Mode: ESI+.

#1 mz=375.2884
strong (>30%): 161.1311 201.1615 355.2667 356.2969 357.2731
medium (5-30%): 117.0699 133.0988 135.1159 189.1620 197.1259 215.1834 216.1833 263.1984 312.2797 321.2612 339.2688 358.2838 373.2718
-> Fragment formulas: 339.2688 C24H35O+, 263.1984 C17H27O2+, 189.1620 C14H21+, 161.1311 C12H17+, 135.1159 C10H15+, 117.0699 C9H9+. The ion is C24H39O3+. tR 226 s.

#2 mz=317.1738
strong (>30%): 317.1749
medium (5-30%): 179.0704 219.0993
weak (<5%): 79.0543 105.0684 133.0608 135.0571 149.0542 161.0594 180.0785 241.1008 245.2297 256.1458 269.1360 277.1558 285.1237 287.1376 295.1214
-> Peaks explained: 179.0704 C10H11O3+, 161.0594 C10H9O2+. C19H25O4+; most likely C19H24O4 as [M+H]+. No structure assigned. tR 227 s.

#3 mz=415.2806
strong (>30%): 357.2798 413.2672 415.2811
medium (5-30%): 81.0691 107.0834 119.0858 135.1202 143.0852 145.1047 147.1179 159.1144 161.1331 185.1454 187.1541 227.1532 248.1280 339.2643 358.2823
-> Fragments: 357.2798 C24H37O2+, 81.0691 C6H9+. C24H40NaO4+; most likely C24H40O4 as [M+Na]+. No structure assigned. tR 233 s.

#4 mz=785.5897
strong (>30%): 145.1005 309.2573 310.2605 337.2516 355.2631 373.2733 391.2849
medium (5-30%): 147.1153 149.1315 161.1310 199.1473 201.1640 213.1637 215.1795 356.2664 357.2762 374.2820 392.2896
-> Assigned ions: 391.2849 C24H39O4+, 373.2733 C24H37O3+, 355.2631 C24H35O2+, 337.2516 C24H33O+, 309.2573 C23H33+, 145.1005 C11H13+. Ion formula probably C48H81O8+. tR 233 s.

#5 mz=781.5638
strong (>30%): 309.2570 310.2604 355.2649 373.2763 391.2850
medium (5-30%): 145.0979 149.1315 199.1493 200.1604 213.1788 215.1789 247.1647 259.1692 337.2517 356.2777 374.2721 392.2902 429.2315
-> The ion is C48H77O8+. This scan alone may not settle the call. tR 236 s.

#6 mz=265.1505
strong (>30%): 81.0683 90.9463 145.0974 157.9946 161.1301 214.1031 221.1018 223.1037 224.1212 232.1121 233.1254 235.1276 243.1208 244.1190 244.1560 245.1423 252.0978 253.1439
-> Precursor loses C3H6 to 223.1037. tR 237 s.

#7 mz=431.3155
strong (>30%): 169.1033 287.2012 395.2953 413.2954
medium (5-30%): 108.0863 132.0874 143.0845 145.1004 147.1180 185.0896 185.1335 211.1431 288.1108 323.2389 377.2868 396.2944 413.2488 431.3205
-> Precursor loses 2 H2O to 395.2953. Main product ions: 395.2953 C27H39O2+, 287.2012 C19H27O2+. The ion is C27H43O4+. tR 238 s.

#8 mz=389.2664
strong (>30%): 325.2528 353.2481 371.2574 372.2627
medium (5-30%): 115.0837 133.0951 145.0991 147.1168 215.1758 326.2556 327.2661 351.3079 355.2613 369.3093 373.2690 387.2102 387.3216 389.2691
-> The ion is C24H37O4+. This scan alone may not settle the call. tR 240 s.
Possible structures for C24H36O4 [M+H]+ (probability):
3,12-Diketocholanic acid, CC(CCC(=O)O)C1CCC2C3CCC4CC(=O)CCC4(C)C3CC(=O)C12C: 0.22
none of these: 0.78

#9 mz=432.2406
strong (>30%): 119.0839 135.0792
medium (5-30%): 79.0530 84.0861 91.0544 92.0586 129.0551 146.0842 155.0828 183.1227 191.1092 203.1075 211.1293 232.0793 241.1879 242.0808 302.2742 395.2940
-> Ion formula probably C24H34NO6+. This scan alone may not settle the call. Much of the strong signal is not assigned to this ion. tR 242 s.

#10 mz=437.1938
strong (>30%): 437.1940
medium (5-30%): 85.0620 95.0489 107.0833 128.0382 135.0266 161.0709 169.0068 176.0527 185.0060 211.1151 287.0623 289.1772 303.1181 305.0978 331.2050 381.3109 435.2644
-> Ion formula probably C24H30NaO6+. This scan alone may not settle the call. tR 243 s.

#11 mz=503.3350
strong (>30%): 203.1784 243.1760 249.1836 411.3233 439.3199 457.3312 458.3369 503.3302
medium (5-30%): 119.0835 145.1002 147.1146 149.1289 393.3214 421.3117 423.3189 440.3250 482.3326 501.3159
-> Precursor loses CH2O2 + H2O to 439.3199. Peaks explained: 457.3312 C29H45O4+, 439.3199 C29H43O3+, 411.3233 C28H43O2+, 249.1836 C16H25O2+, 203.1784 C15H23+, 145.1002 C11H13+. Likely Medicagenic acid, CC1(C)CCC2(C(=O)O)CCC3(C)C(=CCC4C5(C)CC(O)C(O)C(C)(C(=O)O)C5CCC43C)C2C1 or a close isomer (C30H46O6, [M+H]+). tR 245 s.
Possible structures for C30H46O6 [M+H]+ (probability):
Medicagenic acid, CC1(C)CCC2(C(=O)O)CCC3(C)C(=CCC4C5(C)CC(O)C(O)C(C)(C(=O)O)C5CCC43C)C2C1: 0.48
CC1CCC2(C(=O)O)CCC3(C(=O)O)C(=CCC4C5(C)CC(O)C(O)C(C)(C)C5CCC43C)C2C1C: 0.10
CC1(C)CCC2(C(=O)O)CCC3(C)C(=CCC4C5(C)CCC(O)(O)C(C)(C(=O)O)C5CCC43C)C2C1: 0.03
none of these: 0.39

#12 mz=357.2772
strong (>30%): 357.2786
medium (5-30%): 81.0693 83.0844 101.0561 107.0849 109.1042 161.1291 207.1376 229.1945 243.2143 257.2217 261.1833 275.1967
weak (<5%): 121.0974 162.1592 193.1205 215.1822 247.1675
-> Main product ions: 261.1833 C17H25O2+, 229.1945 C17H25+, 207.1376 C13H19O2+, 107.0849 C8H11+, 83.0844 C6H11+, 81.0693 C6H9+. The ion is C24H37O2+. tR 248 s.

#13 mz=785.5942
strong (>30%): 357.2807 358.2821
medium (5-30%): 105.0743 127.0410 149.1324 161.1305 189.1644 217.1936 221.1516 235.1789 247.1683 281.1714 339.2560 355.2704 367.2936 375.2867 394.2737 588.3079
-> The ion is C48H81O8+. This scan alone may not settle the call. tR 257 s.

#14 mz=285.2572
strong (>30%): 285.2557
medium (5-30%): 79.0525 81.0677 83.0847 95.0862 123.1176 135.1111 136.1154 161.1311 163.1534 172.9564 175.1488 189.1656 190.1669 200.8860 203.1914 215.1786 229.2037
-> Ion formula probably C21H33+. This scan alone may not settle the call. tR 264 s.

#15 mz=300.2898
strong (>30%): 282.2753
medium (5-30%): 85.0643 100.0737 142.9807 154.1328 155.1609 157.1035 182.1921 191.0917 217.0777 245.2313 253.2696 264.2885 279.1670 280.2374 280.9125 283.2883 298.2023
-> The ion is C18H38NO2+. This scan alone may not settle the call. tR 266 s.

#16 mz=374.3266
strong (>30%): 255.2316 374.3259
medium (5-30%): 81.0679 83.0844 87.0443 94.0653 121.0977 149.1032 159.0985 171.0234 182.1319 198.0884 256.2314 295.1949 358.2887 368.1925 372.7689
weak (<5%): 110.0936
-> Ion formula probably C21H44NO4+. This scan alone may not settle the call. tR 268 s.

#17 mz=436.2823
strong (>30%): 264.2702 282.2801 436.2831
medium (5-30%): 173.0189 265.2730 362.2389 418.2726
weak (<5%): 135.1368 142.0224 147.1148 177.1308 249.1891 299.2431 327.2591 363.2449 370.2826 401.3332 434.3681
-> Precursor loses H2O to 418.2726. Ion formula probably C21H43NO6P+. This scan alone may not settle the call. tR 270 s.

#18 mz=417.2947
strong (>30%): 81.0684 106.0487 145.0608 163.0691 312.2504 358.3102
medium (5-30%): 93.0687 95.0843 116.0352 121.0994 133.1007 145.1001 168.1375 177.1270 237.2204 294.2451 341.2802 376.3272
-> Ion formula probably C21H41N2O6+. This scan alone may not settle the call. tR 273 s.

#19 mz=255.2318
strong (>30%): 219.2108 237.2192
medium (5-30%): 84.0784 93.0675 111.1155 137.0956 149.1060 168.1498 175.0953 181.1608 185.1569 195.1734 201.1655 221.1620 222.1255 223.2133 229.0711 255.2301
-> Precursor loses 2 H2O to 219.2108. Assigned ions: 237.2192 C16H29O+, 219.2108 C16H27+, 195.1734 C13H23O+, 137.0956 C9H13O+, 111.1155 C8H15+. C16H31O2+; most likely C16H30O2 as [M+H]+. No structure assigned. Class: Lactones. tR 281 s.
Possible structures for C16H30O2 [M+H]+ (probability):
5-Dodecyldihydro-2(3H)-furanone, CCCCCCCCCCCCC1CCC(=O)O1: 0.14
none of these: 0.86

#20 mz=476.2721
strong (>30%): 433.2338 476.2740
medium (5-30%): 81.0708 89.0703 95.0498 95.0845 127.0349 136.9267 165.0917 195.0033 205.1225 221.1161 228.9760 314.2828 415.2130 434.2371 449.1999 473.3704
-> Peaks explained: 433.2338 C19H39NaO7P+, 205.1225 C13H17O2+. Tentatively the lipid LPE 16:0 (C21H44NO7P, [M+Na]+). tR 285 s.

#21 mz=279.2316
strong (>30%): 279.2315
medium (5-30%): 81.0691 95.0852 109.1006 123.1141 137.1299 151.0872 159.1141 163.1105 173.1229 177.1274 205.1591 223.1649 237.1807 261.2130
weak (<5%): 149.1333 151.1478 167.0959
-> Main product ions: 205.1591 C14H21O+, 177.1274 C12H17O+, 109.1006 C8H13+, 81.0691 C6H9+. The ion is C18H31O2+. tR 288 s.

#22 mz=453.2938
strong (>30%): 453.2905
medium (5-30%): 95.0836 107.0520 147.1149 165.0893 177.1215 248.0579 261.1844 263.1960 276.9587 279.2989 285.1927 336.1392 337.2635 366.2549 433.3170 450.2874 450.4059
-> The ion is C22H42N2NaO6+. Another ion of the same compound would help confirm this. tR 290 s.

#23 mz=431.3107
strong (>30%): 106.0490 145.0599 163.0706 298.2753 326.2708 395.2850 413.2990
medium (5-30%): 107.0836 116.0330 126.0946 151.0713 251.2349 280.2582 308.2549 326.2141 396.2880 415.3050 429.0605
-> Precursor loses H2O to 413.2990. Ion formula probably C22H43N2O6+. This scan alone may not settle the call. tR 290 s.

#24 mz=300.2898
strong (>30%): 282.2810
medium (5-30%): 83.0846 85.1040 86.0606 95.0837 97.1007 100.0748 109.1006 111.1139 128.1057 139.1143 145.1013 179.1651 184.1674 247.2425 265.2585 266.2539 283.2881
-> The ion is C18H38NO2+. This scan alone may not settle the call. tR 292 s.

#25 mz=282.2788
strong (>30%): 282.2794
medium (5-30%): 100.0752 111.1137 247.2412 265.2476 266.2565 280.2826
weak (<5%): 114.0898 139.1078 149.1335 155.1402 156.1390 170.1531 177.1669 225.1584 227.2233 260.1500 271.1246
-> Precursor loses H2O + NH3 to 247.2412. Peaks explained: 247.2412 C18H31+, 170.1531 C10H20NO+, 100.0752 C5H10NO+. The ion is C18H36NO+. tR 293 s.

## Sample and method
Organism or sample type: Homo sapiens
MS platform: maXis
Sample: material: feces; clinical group: healthy; method: reverse phase C18, ESI positive, maXis II; extract: methanol-water (1:1)
Study: twin study
